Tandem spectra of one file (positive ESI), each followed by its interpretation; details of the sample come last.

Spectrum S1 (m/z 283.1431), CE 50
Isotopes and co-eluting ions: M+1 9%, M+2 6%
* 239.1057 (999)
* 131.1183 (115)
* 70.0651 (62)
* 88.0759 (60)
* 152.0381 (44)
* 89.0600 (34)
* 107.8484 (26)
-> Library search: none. No confident formula. Small ions: 131.1183 C6H15N2O+, 88.0759 C4H10NO+, 70.0651 C4H8N+. Retention 9.6 min.

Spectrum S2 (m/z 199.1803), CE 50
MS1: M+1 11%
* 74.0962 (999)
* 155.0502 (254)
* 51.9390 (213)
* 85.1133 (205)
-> Tentative composition C11H23N2O+. Retention 9.6 min.
Peak formulas, by exact mass: 74.0962 = C4H12N+ (loss of C7H11NO)

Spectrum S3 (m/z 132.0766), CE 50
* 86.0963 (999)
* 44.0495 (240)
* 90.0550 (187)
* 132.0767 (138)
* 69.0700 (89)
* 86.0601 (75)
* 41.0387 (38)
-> The ion is C4H10N3O2+. Some main peaks are unassigned, so the spectrum may be mixed. The spectrum may be mixed. Retention 9.6 min.

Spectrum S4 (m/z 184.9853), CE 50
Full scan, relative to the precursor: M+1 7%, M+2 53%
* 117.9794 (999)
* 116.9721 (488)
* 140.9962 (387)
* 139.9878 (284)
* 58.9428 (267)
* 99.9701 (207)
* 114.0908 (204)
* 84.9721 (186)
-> Likely inorganic or metal-containing ion. Retention 9.6 min.

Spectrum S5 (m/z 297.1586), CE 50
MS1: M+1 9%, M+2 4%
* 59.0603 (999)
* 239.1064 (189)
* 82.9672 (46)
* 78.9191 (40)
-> Tentative composition C18H21N2O2+. This scan alone may not settle the call. Retention 9.6 min.
Peak formulas, by exact mass: 239.1064 = C16H15O2+ (loss of C2H6N2); 59.0603 = C2H7N2+

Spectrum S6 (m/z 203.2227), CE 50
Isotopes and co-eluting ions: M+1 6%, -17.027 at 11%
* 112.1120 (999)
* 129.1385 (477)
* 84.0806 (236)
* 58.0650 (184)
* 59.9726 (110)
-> Spermine, NCCCNCCCCNCCCN; C10H26N4, [M+H]+. No standard was run. Some main peaks are unassigned, so the spectrum may be mixed. Retention 9.6 min.

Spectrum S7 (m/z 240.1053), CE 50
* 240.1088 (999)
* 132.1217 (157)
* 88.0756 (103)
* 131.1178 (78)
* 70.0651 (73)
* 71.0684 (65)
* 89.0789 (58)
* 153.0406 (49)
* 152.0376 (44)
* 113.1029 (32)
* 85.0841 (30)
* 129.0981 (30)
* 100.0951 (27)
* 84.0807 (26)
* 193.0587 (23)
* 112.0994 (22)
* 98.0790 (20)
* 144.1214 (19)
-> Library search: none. No confident formula. Small ions: 88.0756 C4H10NO+, 84.0807 C5H10N+, 70.0651 C4H8N+. The spectrum may be mixed. Retention 9.6 min.

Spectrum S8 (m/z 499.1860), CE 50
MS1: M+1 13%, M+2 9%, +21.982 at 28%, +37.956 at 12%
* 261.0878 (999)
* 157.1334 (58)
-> Tentative composition C16H36N4NaO8S2+. Retention 9.6 min.
Peak formulas, by exact mass: 157.1334 = C8H17N2O+

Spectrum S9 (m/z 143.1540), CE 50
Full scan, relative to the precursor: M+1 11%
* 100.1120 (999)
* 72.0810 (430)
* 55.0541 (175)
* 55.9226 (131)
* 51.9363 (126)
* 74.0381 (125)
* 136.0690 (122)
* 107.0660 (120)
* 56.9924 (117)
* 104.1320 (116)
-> C8H19N2+; most likely C8H18N2 as [M+H]+. No structure assigned. This scan alone may not settle the call. Retention 9.6 min.
Peak formulas, by exact mass: 100.1120 = C6H14N+ (loss of C2H5N); 72.0810 = C4H10N+ (loss of C4H9N); 55.0541 = C4H7+ (loss of C4H12N2)

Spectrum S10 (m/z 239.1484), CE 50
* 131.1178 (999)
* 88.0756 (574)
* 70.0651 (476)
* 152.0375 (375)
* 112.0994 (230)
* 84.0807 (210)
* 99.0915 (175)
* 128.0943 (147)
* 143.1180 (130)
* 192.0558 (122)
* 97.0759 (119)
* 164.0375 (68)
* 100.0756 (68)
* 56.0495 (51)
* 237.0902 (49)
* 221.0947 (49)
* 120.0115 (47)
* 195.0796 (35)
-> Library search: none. No confident formula. Small ions: 143.1180 C7H15N2O+, 131.1178 C6H15N2O+, 100.0756 C5H10NO+, 99.0915 C5H11N2+, 97.0759 C5H9N2+, 88.0756 C4H10NO+, 84.0807 C5H10N+, 70.0651 C4H8N+, 56.0495 C3H6N+. The spectrum may be mixed. Retention 9.6 min.

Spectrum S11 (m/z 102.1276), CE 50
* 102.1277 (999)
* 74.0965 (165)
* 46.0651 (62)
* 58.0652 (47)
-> [M+H]+ of C6H15N, probably Triethylamine, CCN(CC)CC. Retention 9.6 min.
Peak formulas, by exact mass: 102.1277 = C6H16N+ (precursor); 74.0965 = C4H12N+ (loss of C2H4); 58.0652 = C3H8N+ (loss of C3H8); 46.0651 = C2H8N+ (loss of C4H8)
Ranked candidates for C6H15N [M+H]+: Triethylamine, CCN(CC)CC (0.71); not listed (0.29)

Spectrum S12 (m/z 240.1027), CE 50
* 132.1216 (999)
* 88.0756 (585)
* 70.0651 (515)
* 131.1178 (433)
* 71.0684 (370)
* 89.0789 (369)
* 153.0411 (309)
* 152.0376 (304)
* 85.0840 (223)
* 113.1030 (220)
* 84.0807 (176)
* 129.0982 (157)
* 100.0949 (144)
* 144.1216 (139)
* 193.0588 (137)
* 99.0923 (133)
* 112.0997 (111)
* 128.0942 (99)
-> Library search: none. No confident formula. Small ions: 131.1178 C6H15N2O+, 88.0756 C4H10NO+, 84.0807 C5H10N+, 70.0651 C4H8N+. The spectrum may be mixed. Retention 9.6 min.

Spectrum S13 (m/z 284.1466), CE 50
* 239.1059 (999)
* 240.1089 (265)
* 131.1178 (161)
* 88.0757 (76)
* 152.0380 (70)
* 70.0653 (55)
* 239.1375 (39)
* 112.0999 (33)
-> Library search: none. No confident formula. Small ions: 131.1178 C6H15N2O+, 88.0757 C4H10NO+, 70.0653 C4H8N+. The spectrum may be mixed. Retention 9.6 min.

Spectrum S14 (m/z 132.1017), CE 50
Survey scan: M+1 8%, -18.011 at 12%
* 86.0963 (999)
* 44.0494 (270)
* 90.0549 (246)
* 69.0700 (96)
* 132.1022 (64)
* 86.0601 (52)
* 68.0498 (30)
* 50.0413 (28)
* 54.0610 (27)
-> Likely Leucine, CC(C)CC(N)C(=O)O or a close isomer (C6H13NO2, [M+H]+). Likely class: Carboxylic acids and derivatives. Retention 9.6 min.
Peak formulas, by exact mass: 132.1022 = C6H14NO2+ (precursor); 90.0549 = C3H8NO2+ (loss of C3H6); 86.0963 = C5H12N+ (loss of CH2O2); 86.0601 = C4H8NO+ (loss of C2H6O); 69.0700 = C5H9+ (loss of CH5NO2); 44.0494 = C2H6N+ (loss of C4H8O2)
Ranked candidates for C6H13NO2 [M+H]+: Leucine, CC(C)CC(N)C(=O)O (0.81); not listed (0.19)

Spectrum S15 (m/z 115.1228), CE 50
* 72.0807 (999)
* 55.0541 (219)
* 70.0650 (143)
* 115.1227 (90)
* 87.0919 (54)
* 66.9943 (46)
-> C6H15N2+; most likely C6H14N2 as [M+H]+. No structure assigned. Retention 9.6 min.
Peak formulas, by exact mass: 115.1227 = C6H15N2+ (precursor); 87.0919 = C4H11N2+ (loss of C2H4); 72.0807 = C4H10N+ (loss of C2H5N); 70.0650 = C4H8N+ (loss of C2H7N); 55.0541 = C4H7+ (loss of C2H8N2)
Ranked candidates for C6H14N2 [M+H]+: 2,4,5-trimethylimidazolidine, CC1NC(C)C(C)N1 (0.05); 2-methyl-1,3-diazepane, CC1NCCCCN1 (0.04); N'-ethenylbutane-1,4-diamine, C=CNCCCCN (0.04); 2-(aziridin-1-yl)-2-methylpropan-1-amine, CC(C)(CN)N1CC1 (0.03); not listed (0.84)

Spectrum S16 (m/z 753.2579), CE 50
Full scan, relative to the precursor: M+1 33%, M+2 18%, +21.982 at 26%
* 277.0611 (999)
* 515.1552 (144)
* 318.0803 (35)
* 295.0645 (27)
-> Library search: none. Ranked ion formulas (unconfirmed): C40H41N4O9S+ (88% of fragment height). Retention 9.6 min.

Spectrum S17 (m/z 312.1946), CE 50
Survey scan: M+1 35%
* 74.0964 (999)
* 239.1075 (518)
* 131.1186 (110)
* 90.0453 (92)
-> Tentative composition C20H26NO2+. This scan alone may not settle the call. Retention 9.6 min.
Peak formulas, by exact mass: 74.0964 = C4H12N+
Ranked candidates for C20H25NO2 [M+H]+: 4-(diethylamino)-2,2-diphenylbutanoic acid, CCN(CC)CCC(C(=O)O)(c1ccccc1)c1ccccc1 (0.12); not listed (0.88)

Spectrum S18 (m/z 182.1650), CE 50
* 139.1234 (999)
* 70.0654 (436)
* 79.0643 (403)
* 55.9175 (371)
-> C10H20N3+; most likely C10H19N3 as [M+H]+. No structure assigned. Retention 9.6 min.
Peak formulas, by exact mass: 139.1234 = C8H15N2+ (loss of C2H5N); 70.0654 = C4H8N+ (loss of C6H12N2)

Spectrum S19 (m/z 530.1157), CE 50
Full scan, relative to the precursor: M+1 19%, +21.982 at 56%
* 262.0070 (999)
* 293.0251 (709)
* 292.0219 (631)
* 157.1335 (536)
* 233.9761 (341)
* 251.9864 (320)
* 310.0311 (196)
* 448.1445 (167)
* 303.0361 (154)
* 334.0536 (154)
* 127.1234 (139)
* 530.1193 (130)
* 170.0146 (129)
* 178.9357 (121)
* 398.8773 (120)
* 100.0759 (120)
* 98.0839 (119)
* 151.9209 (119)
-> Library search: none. No confident formula. Small ions: 157.1335 C8H17N2O+, 100.0759 C5H10NO+. Retention 9.6 min.

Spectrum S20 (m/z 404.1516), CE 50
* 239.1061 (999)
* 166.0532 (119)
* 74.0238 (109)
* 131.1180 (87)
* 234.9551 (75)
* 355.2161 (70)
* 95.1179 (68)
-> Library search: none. Ranked ion formulas (unconfirmed): C23H23N3O2P+ (71% of fragment height). Small ions: 131.1180 C6H15N2O+, 74.0238 C2H4NO2+. Retention 9.6 min.

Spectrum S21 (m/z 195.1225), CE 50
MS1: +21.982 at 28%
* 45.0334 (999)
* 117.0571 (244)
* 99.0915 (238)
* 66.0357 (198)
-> C8H19O5+; most likely C8H18O5 as [M+H]+. No structure assigned. Retention 9.6 min.
Peak formulas, by exact mass: 45.0334 = C2H5O+ (loss of C6H14O4)

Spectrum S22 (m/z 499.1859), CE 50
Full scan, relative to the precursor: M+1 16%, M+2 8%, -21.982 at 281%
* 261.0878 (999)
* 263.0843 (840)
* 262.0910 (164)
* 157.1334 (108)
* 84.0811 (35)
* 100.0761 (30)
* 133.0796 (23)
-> Tentative composition C16H36N4NaO8S2+. Retention 9.6 min.
Peak formulas, by exact mass: 157.1334 = C8H17N2O+

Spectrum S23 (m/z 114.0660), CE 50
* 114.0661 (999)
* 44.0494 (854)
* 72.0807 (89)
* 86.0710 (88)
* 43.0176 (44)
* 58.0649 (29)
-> [M+H]+ of C4H7N3O, probably Creatinine, CN1CC(=O)NC1=N. Retention 9.6 min.
Peak formulas, by exact mass: 114.0661 = C4H8N3O+ (precursor); 86.0710 = C3H8N3+ (loss of CO); 44.0494 = C2H6N+ (loss of C2H2N2O); 43.0176 = C2H3O+ (loss of C2H5N3)
Ranked candidates for C4H7N3O [M+H]+: Creatinine, CN1CC(=O)NC1=N (0.87); not listed (0.13)

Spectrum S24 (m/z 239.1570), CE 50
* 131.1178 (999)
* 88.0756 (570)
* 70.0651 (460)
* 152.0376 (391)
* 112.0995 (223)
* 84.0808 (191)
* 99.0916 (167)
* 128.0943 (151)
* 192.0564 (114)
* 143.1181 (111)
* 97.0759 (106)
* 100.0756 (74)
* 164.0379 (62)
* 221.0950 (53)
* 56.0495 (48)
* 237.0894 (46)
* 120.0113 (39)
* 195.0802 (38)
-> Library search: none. No confident formula. Small ions: 99.0916 C5H11N2+, 97.0759 C5H9N2+, 84.0808 C5H10N+, 70.0651 C4H8N+. The spectrum may be mixed. Retention 9.7 min.

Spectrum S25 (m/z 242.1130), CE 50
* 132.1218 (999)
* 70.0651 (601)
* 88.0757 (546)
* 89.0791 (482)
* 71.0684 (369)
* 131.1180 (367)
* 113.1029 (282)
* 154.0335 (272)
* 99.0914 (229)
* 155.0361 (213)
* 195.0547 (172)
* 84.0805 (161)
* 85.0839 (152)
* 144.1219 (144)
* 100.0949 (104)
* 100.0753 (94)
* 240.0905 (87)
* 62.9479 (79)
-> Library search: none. No confident formula. Small ions: 131.1180 C6H15N2O+, 100.0753 C5H10NO+, 99.0914 C5H11N2+, 88.0757 C4H10NO+, 84.0805 C5H10N+, 70.0651 C4H8N+. The spectrum may be mixed. Retention 9.7 min.

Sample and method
Instrument: Thermo Orbitrap Exploris 240
Run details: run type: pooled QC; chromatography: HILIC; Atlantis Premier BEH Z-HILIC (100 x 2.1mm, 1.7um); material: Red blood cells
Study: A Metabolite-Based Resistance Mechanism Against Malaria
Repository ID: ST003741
